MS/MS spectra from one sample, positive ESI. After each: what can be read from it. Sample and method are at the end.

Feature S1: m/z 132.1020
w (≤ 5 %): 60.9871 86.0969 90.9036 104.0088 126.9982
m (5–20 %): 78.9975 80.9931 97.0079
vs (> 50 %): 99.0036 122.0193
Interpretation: Composition C6H14NO2+; not identified further. Some main peaks are unassigned, so the spectrum may be mixed. Observed at 13 s.

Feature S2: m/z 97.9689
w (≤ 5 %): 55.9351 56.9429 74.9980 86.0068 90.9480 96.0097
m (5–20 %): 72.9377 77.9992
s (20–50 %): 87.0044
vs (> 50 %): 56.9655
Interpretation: Reads as inorganic or metal-containing ion. Observed at 13 s.

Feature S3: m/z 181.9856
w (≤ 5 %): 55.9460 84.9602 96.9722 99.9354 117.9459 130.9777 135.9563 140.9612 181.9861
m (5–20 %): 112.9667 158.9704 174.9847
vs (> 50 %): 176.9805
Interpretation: Reads as inorganic or metal-containing ion. Observed at 14 s.

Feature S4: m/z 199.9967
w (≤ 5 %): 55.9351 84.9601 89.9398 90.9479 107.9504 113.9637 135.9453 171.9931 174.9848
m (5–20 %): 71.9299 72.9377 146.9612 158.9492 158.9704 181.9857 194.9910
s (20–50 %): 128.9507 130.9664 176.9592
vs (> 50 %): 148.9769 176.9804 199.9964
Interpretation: Reads as inorganic or metal-containing ion. Observed at 15 s.

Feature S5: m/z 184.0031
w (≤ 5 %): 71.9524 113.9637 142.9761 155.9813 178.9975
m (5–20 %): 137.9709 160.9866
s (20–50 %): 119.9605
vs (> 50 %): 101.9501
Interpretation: Reads as inorganic or metal-containing ion. Observed at 15 s.

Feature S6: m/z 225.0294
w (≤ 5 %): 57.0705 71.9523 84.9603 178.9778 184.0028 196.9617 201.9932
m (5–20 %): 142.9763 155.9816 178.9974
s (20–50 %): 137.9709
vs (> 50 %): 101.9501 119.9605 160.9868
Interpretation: Reads as inorganic or metal-containing ion. Observed at 15 s.

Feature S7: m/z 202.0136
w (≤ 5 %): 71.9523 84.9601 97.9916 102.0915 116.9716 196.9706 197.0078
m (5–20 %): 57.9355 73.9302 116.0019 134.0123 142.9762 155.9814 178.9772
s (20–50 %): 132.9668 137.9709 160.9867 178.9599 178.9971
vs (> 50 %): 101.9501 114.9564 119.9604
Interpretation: Reads as inorganic or metal-containing ion. Observed at 15 s.

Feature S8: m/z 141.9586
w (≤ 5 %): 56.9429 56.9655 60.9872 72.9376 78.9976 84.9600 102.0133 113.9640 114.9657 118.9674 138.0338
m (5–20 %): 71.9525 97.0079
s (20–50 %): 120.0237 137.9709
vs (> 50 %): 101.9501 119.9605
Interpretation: Reads as inorganic or metal-containing ion. Observed at 16 s.

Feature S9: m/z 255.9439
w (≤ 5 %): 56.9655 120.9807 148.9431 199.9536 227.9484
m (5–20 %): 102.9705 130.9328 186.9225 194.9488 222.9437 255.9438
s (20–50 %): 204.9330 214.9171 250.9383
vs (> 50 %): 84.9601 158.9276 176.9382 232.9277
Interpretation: Reads as inorganic or metal-containing ion. Observed at 16 s.

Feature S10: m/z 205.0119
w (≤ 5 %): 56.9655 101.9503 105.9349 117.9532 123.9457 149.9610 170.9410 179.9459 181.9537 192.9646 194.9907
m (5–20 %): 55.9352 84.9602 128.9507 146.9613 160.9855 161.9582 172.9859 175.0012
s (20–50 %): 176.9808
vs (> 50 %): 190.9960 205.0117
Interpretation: Reads as inorganic or metal-containing ion. Observed at 17 s.

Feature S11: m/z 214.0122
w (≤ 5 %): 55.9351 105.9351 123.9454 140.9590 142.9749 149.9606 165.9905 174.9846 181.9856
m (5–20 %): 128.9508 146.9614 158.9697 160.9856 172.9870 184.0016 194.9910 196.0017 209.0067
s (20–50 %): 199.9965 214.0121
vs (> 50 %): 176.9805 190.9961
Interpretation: Reads as inorganic or metal-containing ion. Observed at 17 s.

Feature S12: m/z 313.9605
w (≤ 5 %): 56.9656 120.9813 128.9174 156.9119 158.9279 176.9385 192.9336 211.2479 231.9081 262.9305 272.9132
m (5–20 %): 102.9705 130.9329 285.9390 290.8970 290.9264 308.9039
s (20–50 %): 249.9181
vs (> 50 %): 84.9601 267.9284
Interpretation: Reads as inorganic or metal-containing ion. Observed at 17 s.

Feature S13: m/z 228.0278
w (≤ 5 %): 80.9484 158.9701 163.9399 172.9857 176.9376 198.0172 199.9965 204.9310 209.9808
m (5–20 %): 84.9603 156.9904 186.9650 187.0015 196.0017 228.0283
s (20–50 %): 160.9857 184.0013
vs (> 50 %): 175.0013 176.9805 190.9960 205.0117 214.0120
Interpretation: Reads as metal adduct ion. Observed at 17 s.

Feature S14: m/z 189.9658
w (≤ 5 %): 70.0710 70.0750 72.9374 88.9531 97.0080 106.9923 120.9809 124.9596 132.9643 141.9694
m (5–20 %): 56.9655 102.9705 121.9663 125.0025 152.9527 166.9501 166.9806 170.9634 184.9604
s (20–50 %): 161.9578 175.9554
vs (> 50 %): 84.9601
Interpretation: Reads as inorganic or metal-containing ion. Observed at 17 s.

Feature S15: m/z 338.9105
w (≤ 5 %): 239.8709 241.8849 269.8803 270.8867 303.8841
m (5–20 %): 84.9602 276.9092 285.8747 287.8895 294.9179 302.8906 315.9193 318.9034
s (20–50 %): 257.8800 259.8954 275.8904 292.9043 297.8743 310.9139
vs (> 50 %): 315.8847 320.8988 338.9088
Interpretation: Reads as inorganic or metal-containing ion. Observed at 17 s.

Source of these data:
Acquired on: Q Exactive Plus
State: MO
Setting: city: Blue Springs
Method: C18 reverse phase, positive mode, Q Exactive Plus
Material: backyard soil
Extract: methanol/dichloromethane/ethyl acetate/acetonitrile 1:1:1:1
Project: Universtiy of Oklahoma USA soils 2019
